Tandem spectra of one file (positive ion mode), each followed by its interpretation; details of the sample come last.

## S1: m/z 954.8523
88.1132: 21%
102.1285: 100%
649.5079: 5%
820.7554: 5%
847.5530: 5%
Ion formula probably C61H112NO6+. Class: Glycerolipids. tR 10.1 min.
Peak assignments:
820.7554 = C55H98NO3+

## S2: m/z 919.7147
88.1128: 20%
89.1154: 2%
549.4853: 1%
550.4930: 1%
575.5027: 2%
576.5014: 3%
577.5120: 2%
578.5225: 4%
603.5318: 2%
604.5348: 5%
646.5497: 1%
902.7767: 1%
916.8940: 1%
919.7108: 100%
Ion formula C57H100KO6+; adduct and structure open. Another ion of the same compound would help confirm this. tR 10.3 min.

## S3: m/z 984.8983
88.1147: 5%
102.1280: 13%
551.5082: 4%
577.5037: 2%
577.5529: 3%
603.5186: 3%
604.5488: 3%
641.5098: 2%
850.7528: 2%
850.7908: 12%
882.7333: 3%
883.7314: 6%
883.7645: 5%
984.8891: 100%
Ion formula C63H118NO6+; adduct and structure open. Class: Glycerolipids. A better scan would help confirm this. tR 10.6 min.
Peak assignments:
551.5082 = C38H65NO+•
577.5037 = C36H67NO4+•
577.5529 = C38H73O3+
603.5186 = C38H69NO4+•
604.5488 = C35H74NO6+
850.7908 = C61H102O+•
984.8891 = C63H118NO6+ (precursor)

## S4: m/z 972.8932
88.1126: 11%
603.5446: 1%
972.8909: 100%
Ion formula probably C62H118NO6+. tR 10.7 min.

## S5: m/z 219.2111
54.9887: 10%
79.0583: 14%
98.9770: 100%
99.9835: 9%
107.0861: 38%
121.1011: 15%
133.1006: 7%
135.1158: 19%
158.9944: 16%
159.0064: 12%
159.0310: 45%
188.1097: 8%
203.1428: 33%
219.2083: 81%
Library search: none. No confident formula. Fragments with one fitting formula: 133.1006 C10H13+, 121.1011 C9H13+, 107.0861 C8H11+. tR 10.7 min.

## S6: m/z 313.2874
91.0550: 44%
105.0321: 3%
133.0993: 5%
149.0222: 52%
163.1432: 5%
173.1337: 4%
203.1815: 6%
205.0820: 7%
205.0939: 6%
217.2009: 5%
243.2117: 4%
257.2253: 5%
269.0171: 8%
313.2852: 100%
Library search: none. No confident formula. Precursor loses C4H8 to 257.2253. Fragments with one fitting formula: 91.0550 C7H7+. tR 10.7 min.

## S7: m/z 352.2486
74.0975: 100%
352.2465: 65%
Ion formula C20H34NO4+; adduct and structure open. A better scan would help confirm this. tR 11.1 min.

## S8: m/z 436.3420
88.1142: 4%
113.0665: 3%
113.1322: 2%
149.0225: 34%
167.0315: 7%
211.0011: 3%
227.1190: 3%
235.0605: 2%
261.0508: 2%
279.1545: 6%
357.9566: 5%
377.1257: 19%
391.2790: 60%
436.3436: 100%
Ion formula probably C26H46NO4+. This spectrum alone may not be enough to confirm it. tR 11.1 min.

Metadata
Organism: Homo sapiens
Clinical group: fatty liver disease (NAFLD)
Method: positive mode QTOF
Material: serum
Treatment: subcutaneous leptin
Time: 12 months
Title: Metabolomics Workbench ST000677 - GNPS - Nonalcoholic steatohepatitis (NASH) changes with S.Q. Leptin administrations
Tags: Metabolomics Workbench, ST000677, MS analysis
